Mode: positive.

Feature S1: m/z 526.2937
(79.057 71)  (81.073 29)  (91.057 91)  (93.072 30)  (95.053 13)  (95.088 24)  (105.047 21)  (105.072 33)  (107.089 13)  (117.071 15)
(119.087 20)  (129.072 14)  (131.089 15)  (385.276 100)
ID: Neutral losses: C2H8NO4P to 385.276. Best ion formula, uncertain: C27H45NO7P+. A better scan would help confirm this. Much of the strong signal is not assigned to this ion. Elutes at 173 s.

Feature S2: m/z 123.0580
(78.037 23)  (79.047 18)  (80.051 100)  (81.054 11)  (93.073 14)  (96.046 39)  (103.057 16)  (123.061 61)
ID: Neutral losses: HCN to 96.046, HNCO to 80.051, CH3NO to 78.037. Small ions: 96.046 C5H6NO+, 80.051 C5H6N+. Formula: undetermined. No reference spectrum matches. Elutes at 164 s.

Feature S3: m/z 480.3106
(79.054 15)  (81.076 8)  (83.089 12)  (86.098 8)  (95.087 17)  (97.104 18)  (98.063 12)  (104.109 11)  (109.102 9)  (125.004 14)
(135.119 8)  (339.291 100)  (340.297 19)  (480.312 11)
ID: Neutral losses: C2H8NO4P to 339.291. Best ion formula, uncertain: C23H47NO7P+. Likely class: Glycerophospholipids. Elutes at 181 s.

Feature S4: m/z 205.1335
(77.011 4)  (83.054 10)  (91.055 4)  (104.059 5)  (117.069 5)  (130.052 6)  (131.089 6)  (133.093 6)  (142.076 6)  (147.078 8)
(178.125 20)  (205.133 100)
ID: Main product ions: 117.069 C9H9+, 91.055 C7H7+. Best ion formula, uncertain: C12H17N2O+. Elutes at 151 s.

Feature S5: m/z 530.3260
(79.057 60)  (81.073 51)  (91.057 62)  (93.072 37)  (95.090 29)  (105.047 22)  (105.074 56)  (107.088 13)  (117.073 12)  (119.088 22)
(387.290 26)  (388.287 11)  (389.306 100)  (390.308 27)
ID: Neutral losses: C2H8NO4P to 389.306. Ion formula C27H49NO7P+; adduct and structure open. A better scan would help confirm this. Much of the strong signal is not assigned to this ion. Elutes at 182 s.

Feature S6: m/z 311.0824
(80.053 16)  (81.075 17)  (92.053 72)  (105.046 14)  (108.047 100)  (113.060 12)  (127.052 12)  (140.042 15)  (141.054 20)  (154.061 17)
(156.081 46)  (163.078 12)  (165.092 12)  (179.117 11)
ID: Assigned ions: 156.081 C11H10N+, 108.047 C3H10NOS+, 92.053 C3H10NS+. Likely Sulfadimethoxine, COc1cc(NS(=O)(=O)c2ccc(N)cc2)nc(OC)n1 or a close isomer (C12H14N4O4S, [M+H]+). Elutes at 182 s.
Candidates for C12H14N4O4S [M+H]+, with the chance of each: Sulfadimethoxine, COc1cc(NS(=O)(=O)c2ccc(N)cc2)nc(OC)n1, p=48%; Sulfadoxine, COc1ncnc(NS(=O)(=O)c2ccc(N)cc2)c1OC, p=8%; sulphamoprine, COc1cc(OC)nc(NS(=O)(=O)c2ccc(N)cc2)n1, p=7%; other, p=37%

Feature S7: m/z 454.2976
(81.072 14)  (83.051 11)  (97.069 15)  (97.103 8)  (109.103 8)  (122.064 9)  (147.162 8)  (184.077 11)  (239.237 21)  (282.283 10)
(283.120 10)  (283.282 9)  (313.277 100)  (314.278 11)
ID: Neutral losses: C2H8NO4P to 313.277. Ion formula C21H45NO7P+; adduct and structure open. A better scan would help confirm this. Much of the strong signal is not assigned to this ion. Elutes at 176 s.

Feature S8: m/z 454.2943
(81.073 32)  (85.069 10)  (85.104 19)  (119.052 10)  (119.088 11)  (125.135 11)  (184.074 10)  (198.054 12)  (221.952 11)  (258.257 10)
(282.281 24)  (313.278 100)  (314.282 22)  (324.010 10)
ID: Neutral losses: C2H8NO4P to 313.278. Ion formula C21H45NO7P+; adduct and structure open. Much of the strong signal is not assigned to this ion. Elutes at 177 s.

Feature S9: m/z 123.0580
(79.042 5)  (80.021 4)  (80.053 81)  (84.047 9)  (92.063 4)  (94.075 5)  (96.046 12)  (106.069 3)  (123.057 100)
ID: Neutral losses: HNCO to 80.053. Small ions: 96.046 C5H6NO+. Formula: undetermined. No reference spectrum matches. Elutes at 166 s.

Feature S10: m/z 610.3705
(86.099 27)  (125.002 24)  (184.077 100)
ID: Tentatively the lipid PC 21:1;O2 (C29H56NO10P, [M+H]+). Elutes at 179 s.

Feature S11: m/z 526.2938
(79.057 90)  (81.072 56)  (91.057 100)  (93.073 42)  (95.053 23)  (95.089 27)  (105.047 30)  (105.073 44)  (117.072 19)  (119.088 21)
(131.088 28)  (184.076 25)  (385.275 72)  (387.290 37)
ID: Neutral losses: C2H8NO4P to 385.275. Best ion formula, uncertain: C27H45NO7P+. A better scan would help confirm this. Much of the strong signal is not assigned to this ion. Elutes at 177 s.

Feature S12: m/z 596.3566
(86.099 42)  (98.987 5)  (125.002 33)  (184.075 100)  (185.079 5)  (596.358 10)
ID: Probably PC 20:1;O2, C28H54NO10P, as [M+H]+. Elutes at 182 s.

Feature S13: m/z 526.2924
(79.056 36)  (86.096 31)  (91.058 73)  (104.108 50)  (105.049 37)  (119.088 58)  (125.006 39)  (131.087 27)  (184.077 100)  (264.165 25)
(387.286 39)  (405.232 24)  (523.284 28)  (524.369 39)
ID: Ion formula C27H45NO7P+; adduct and structure open. Likely class: Glycerophospholipids. A better scan would help confirm this. Elutes at 163 s.

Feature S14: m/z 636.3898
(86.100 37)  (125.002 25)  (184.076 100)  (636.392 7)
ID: Best ion formula, uncertain: C31H59NO10P+. Elutes at 181 s.

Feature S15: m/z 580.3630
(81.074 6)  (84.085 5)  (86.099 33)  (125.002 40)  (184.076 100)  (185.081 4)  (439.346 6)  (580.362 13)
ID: Best ion formula, uncertain: C28H55NO9P+. Likely class: Glycerophospholipids. Elutes at 177 s.

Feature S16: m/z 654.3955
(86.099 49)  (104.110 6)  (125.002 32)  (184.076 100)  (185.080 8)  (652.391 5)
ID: Best ion formula, uncertain: C31H61NO11P+. Another ion of the same compound would help confirm this. Elutes at 180 s.

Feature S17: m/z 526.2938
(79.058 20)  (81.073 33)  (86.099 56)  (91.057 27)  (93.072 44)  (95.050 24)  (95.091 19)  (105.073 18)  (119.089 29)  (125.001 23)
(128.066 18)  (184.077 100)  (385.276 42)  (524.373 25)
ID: Neutral losses: C2H8NO4P to 385.276. Ion formula C27H45NO7P+; adduct and structure open. A better scan would help confirm this. Much of the strong signal is not assigned to this ion. Elutes at 169 s.

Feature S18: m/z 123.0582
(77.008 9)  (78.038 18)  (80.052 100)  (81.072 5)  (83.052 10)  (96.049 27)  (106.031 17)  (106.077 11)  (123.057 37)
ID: Neutral losses: NH3 to 106.031, HNCO to 80.052, CH3NO to 78.038. Formula: undetermined. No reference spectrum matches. Elutes at 165 s.

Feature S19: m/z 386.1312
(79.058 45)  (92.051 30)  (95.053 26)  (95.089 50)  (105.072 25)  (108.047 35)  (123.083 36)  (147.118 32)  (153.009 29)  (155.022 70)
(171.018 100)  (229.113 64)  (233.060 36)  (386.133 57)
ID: Ion formula C18H20N5O3S+; adduct and structure open. A better scan would help confirm this. Elutes at 166 s.

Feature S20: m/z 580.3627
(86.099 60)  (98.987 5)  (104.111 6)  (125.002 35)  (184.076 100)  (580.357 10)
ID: Likely formula C28H54NO9P ([M+H]+, ion C28H55NO9P+). Likely class: Glycerophospholipids. A better scan would help confirm this. Elutes at 181 s.

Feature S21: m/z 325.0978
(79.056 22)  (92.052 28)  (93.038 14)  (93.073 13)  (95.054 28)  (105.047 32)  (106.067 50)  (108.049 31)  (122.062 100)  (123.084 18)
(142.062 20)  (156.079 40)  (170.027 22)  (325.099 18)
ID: Best ion formula, uncertain: C13H17N4O4S+. Elutes at 155 s.

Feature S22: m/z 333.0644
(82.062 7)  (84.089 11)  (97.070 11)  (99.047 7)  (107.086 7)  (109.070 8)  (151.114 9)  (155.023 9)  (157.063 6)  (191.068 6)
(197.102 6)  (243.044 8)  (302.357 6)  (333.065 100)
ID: Ion formula C12H14N4NaO4S+; adduct and structure open. Another ion of the same compound would help confirm this. Elutes at 150 s.

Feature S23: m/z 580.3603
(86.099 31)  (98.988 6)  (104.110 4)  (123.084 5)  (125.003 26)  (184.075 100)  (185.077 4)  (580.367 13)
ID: Likely formula C28H54NO9P ([M+H]+, ion C28H55NO9P+). Likely class: Glycerophospholipids. A better scan would help confirm this. Elutes at 180 s.

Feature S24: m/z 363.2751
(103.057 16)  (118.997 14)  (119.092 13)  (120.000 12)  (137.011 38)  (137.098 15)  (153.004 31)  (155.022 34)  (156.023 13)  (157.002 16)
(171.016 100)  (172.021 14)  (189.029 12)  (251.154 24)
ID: Small ions: 137.098 C9H13O+. Formula: undetermined. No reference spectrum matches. Elutes at 160 s.

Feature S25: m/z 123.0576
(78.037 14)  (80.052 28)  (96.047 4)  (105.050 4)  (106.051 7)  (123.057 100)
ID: Neutral losses: HCN to 96.047, HNCO to 80.052, CH3NO to 78.037. Formula: undetermined. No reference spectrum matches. Elutes at 176 s.

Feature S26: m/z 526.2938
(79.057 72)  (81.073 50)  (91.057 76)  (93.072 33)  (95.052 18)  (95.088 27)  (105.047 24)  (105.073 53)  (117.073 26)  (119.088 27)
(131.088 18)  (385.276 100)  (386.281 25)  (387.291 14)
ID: Neutral losses: C2H8NO4P to 385.276. Best ion formula, uncertain: C27H45NO7P+. A better scan would help confirm this. Much of the strong signal is not assigned to this ion. Elutes at 175 s.

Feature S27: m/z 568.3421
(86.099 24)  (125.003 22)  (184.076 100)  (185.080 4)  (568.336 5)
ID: Tentatively the lipid LPC 22:6 (C30H50NO7P, [M+H]+). Elutes at 174 s.

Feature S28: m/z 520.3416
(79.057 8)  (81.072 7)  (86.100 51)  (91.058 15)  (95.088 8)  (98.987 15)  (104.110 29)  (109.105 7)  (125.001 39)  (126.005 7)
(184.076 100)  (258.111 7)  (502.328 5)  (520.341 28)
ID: Likely formula C26H50NO7P ([M+H]+, ion C26H51NO7P+). Likely class: Glycerophospholipids. A better scan would help confirm this. Elutes at 176 s.

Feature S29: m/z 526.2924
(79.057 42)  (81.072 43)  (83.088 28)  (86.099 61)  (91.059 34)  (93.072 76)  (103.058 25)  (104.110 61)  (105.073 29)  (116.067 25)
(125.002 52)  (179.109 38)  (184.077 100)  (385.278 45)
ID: Ion formula C27H45NO7P+; adduct and structure open. A better scan would help confirm this. Much of the strong signal is not assigned to this ion. Elutes at 165 s.

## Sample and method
Mass spectrometer: maXis
Study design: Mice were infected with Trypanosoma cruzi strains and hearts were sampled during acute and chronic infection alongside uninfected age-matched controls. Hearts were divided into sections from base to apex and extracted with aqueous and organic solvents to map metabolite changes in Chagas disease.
Run details: run type: blank
Title: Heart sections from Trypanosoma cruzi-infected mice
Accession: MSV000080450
